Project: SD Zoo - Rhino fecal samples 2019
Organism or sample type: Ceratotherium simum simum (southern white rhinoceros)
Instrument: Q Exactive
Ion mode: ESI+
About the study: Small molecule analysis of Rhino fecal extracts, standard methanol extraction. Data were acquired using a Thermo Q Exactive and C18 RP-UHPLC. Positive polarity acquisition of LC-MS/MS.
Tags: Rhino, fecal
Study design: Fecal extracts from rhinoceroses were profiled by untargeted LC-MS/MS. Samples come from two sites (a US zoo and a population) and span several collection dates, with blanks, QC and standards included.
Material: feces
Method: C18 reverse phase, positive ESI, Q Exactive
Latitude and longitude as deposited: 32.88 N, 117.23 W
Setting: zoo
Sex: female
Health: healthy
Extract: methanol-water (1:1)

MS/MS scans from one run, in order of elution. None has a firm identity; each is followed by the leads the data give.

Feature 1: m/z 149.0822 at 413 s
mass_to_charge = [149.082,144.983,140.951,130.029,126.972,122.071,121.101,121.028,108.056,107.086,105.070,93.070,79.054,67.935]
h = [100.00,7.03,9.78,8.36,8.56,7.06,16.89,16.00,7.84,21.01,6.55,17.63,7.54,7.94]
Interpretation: Tentative composition C7H9N4+.

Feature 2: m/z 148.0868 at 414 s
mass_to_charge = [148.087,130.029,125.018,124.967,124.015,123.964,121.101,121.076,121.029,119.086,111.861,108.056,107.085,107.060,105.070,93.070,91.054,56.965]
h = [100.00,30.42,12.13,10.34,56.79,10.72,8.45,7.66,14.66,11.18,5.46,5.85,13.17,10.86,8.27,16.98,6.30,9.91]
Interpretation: Tentative composition C8H10N3+. May be an in-source fragment.

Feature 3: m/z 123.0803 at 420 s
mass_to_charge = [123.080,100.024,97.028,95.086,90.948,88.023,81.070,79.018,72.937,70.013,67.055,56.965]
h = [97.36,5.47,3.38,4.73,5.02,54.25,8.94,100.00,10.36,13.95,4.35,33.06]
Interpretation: Likely formula C8H10O ([M+H]+, ion C8H11O+).
